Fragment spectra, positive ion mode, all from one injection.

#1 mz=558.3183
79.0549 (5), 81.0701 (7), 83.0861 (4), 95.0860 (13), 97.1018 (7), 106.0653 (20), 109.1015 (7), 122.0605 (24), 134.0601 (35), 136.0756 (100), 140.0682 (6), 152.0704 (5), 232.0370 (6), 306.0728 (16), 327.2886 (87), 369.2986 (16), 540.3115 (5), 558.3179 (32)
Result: Tentative formulas, best first: C28H49NO8P+ (score 0.83, explains 94%); C30H44N3O7+ (score 0.15, explains 91%). The first would be C28H48NO8P as [M+H]+. Assuming C28H49NO8P+: peaks explained: 540.3115 C28H47NO7P+, 369.2986 C22H41O4+, 327.2886 C20H39O3+, 306.0728 C11H17NO7P+, 232.0370 C8H11NO5P+, 152.0704 C8H10NO2+, 136.0756 C8H10NO+, 134.0601 C8H8NO+, 122.0605 C7H8NO+, 109.1015 C8H13+, 106.0653 C7H8N+, 97.1018 C7H13+, 95.0860 C7H11+, 83.0861 C6H11+, 81.0701 C6H9+, 79.0549 C6H7+. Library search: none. Elutes at 536 s.

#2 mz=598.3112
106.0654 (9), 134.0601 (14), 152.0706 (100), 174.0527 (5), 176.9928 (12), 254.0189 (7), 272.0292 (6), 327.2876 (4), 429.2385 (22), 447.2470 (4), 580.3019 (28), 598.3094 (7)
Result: Mass differences fit H2O to 580.3019. Small ions: 106.0654 C7H8N+. Formula: undetermined. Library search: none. Elutes at 537 s.

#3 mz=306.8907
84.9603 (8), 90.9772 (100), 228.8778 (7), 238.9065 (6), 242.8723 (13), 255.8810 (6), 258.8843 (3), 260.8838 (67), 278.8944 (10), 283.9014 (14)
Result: Reads as inorganic or metal-containing ion. Estimated probability 0.80. Elutes at 537 s.

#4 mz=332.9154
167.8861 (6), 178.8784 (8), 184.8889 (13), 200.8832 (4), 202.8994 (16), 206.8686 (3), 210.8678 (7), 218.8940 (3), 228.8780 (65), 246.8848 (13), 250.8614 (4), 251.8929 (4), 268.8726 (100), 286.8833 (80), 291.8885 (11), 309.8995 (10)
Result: Reads as inorganic or metal-containing ion. Estimated probability 0.80. Elutes at 538 s.

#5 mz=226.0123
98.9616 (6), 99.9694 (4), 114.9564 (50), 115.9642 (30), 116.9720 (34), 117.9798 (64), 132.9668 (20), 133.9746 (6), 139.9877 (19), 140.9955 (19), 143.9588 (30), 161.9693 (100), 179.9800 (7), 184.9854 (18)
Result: Reads as inorganic or metal-containing ion. Estimated probability 0.80. Elutes at 538 s.

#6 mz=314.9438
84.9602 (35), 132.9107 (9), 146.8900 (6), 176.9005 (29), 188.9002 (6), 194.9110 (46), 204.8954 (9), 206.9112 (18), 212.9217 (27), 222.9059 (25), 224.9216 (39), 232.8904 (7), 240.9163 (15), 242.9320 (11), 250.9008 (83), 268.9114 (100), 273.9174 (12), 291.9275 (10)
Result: Reads as inorganic or metal-containing ion. Estimated probability 0.80. Elutes at 538 s.

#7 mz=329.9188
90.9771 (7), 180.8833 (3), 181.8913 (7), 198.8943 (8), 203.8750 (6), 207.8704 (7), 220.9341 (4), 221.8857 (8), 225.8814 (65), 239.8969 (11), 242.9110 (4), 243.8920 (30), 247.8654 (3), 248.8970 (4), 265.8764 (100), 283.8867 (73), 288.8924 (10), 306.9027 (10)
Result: Reads as inorganic or metal-containing ion. Estimated probability 0.80. Elutes at 538 s.

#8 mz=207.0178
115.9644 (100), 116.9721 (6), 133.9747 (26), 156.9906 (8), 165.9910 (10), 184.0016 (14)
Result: Reads as inorganic or metal-containing ion. Estimated probability 0.80. Elutes at 538 s.

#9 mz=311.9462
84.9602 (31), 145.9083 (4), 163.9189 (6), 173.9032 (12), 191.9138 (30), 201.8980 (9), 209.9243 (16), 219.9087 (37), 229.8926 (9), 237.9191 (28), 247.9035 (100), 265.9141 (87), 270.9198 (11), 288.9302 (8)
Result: Reads as inorganic or metal-containing ion. Estimated probability 0.80. Elutes at 539 s.

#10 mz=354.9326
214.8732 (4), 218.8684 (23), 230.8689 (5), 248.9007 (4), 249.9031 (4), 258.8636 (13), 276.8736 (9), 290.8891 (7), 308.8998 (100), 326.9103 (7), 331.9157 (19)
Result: Reads as inorganic or metal-containing ion. Estimated probability 0.80. Elutes at 539 s.

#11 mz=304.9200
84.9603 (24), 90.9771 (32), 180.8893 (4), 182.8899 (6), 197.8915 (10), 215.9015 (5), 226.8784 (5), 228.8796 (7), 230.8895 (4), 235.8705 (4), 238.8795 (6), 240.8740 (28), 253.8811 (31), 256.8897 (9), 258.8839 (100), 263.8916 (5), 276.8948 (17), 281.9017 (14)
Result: Reads as inorganic or metal-containing ion. Estimated probability 0.80. Elutes at 540 s.

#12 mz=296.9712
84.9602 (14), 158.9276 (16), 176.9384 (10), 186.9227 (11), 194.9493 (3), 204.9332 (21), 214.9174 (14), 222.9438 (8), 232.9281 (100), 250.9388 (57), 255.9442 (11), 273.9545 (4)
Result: Reads as inorganic or metal-containing ion. Estimated probability 0.80. Elutes at 540 s.

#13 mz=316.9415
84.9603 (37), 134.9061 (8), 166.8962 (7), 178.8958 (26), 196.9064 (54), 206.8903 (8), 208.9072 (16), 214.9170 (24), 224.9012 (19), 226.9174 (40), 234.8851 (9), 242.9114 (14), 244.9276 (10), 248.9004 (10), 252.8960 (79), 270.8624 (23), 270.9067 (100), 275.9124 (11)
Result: Reads as inorganic or metal-containing ion. Estimated probability 0.80. Elutes at 540 s.

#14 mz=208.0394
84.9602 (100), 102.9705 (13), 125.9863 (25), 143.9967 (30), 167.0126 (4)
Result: Likely calcium adduct ion: CaC7H10N3O2+. Estimated probability 0.80. Elutes at 541 s.

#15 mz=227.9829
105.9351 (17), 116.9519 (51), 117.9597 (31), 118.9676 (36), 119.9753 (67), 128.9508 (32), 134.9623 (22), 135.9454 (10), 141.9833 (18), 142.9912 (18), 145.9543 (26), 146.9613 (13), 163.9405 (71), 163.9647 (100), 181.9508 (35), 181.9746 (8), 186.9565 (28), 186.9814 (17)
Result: Reads as inorganic or metal-containing ion. Estimated probability 0.80. Elutes at 542 s.

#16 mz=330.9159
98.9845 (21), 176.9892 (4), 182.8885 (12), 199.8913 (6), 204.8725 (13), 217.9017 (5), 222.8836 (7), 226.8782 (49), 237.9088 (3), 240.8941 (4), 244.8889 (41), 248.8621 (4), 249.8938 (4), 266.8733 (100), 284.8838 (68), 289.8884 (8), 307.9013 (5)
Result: Reads as inorganic or metal-containing ion. Estimated probability 0.80. Elutes at 543 s.

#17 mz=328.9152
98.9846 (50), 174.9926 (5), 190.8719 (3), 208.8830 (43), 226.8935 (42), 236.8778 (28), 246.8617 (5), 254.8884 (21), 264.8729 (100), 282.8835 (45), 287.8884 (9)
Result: Reads as inorganic or metal-containing ion. Estimated probability 0.80. Elutes at 544 s.

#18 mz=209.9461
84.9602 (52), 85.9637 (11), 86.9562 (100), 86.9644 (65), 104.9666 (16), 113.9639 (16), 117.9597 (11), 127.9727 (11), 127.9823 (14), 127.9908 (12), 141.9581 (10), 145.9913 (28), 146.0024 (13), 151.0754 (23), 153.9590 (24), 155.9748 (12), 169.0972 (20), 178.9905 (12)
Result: Reads as inorganic or metal-containing ion. Estimated probability 0.80. Elutes at 545 s.

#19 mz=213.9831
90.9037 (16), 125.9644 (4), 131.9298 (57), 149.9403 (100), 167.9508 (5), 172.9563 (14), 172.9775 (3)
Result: Reads as inorganic or metal-containing ion. Estimated probability 0.80. Elutes at 546 s.

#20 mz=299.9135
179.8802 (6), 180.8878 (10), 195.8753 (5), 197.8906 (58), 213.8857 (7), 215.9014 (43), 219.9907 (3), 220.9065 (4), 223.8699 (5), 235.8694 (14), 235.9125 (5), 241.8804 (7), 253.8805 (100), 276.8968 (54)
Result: Reads as inorganic or metal-containing ion. Estimated probability 0.80. Elutes at 550 s.

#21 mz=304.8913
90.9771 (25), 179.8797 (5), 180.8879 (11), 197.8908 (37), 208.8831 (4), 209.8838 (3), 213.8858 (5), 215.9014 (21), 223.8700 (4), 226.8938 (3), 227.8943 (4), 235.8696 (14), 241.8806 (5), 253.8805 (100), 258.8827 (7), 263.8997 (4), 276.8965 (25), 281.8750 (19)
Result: Reads as inorganic or metal-containing ion. Estimated probability 0.80. Elutes at 552 s.

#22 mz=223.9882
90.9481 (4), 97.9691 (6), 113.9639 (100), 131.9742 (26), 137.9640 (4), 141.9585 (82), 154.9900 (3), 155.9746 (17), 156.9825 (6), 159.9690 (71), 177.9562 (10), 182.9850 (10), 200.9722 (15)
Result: Reads as inorganic or metal-containing ion. Estimated probability 0.80. Elutes at 553 s.

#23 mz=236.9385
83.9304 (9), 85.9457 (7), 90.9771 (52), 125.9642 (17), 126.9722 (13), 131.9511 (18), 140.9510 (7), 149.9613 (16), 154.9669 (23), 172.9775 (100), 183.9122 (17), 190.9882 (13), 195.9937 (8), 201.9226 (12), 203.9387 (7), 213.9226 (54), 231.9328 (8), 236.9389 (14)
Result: Reads as inorganic or metal-containing ion. Estimated probability 0.80. Elutes at 556 s.

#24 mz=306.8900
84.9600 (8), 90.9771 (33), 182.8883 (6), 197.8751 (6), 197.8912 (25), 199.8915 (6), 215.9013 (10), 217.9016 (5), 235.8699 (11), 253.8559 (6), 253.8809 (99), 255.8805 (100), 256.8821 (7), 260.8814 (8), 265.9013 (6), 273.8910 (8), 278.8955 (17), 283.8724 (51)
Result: Reads as inorganic or metal-containing ion. Estimated probability 0.80. Elutes at 557 s.

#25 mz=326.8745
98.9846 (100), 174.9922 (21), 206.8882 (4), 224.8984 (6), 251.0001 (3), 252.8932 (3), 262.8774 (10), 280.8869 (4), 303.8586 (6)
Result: Reads as inorganic or metal-containing ion. Estimated probability 0.80. Elutes at 559 s.

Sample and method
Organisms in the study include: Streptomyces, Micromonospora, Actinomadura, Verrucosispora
Acquired on: Q Exactive
Preparation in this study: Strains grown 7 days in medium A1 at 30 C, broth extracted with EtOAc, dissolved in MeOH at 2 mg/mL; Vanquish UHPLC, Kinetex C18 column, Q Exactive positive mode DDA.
Sample metadata: medium: medium A1; method: Q Exactive, C18, positive mode; material: bacterial culture crude extract; time: 7 days; extract: ethyl acetate; strain: PTE-052
Data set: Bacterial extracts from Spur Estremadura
